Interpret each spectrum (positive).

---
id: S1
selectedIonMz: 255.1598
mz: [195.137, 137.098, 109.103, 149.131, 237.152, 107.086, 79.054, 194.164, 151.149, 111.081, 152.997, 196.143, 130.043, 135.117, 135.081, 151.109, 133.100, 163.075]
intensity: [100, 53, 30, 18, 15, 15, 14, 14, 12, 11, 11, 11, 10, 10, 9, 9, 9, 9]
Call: Composition C14H23O4+; not identified further. This scan alone may not settle the call. It comes off at 193 s.

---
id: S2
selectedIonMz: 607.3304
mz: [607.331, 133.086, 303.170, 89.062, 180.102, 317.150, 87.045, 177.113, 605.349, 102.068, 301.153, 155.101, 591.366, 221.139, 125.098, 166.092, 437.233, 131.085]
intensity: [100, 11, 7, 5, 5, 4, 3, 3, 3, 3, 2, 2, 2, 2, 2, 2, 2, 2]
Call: Composition C27H52NaO13+; not identified further. Another ion of the same compound would help confirm this. It comes off at 174 s.

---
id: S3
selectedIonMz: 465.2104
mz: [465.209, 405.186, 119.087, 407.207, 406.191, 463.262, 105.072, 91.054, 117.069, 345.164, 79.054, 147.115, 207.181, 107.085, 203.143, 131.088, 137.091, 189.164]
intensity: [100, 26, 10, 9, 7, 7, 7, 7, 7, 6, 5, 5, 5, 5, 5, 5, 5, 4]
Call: By mass alone: 119.087 C9H11+, 117.069 C9H9+, 91.054 C7H7+, 79.054 C6H7+. Possible markers: 91.054 (benzyl or tropylium). It comes off at 197 s.

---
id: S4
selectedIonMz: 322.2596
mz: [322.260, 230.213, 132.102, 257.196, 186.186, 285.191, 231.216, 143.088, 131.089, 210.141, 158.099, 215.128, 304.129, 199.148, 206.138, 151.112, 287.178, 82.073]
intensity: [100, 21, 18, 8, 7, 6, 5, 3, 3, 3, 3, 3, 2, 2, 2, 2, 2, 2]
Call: Unassigned. It comes off at 174 s.

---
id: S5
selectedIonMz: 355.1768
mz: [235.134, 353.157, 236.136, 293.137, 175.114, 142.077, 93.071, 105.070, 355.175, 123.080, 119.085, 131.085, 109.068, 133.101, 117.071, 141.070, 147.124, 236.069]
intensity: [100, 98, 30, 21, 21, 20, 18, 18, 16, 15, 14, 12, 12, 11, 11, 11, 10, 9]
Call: C18H27O7+; most likely C18H26O7 as [M+H]+. No structure assigned. It comes off at 181 s.

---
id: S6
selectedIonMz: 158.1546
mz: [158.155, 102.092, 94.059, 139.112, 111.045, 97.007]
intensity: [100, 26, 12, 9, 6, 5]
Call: Best ion formula, uncertain: C9H20NO+. This scan alone may not settle the call. It comes off at 188 s.

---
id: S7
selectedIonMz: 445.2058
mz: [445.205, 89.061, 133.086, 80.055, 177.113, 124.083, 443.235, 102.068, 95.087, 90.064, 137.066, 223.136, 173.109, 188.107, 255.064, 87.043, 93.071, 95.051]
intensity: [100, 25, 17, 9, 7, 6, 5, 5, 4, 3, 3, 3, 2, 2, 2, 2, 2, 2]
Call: By mass alone: 95.087 C7H11+, 93.071 C7H9+, 89.061 C4H9O2+. Possible markers: 89.061 (polyethylene glycol unit). It comes off at 168 s.

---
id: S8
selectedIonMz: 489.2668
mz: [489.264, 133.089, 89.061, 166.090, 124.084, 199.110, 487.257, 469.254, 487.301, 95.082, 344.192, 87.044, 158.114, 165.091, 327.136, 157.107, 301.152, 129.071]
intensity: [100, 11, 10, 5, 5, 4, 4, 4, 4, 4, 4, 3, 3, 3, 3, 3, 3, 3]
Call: By mass alone: 129.071 C10H9+, 89.061 C4H9O2+, 87.044 C4H7O2+. Possible markers: 89.061 (polyethylene glycol unit). It comes off at 176 s.

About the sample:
Species: Homo sapiens
MS platform: maXis
Method: maXis QTOF LC-MS
Title: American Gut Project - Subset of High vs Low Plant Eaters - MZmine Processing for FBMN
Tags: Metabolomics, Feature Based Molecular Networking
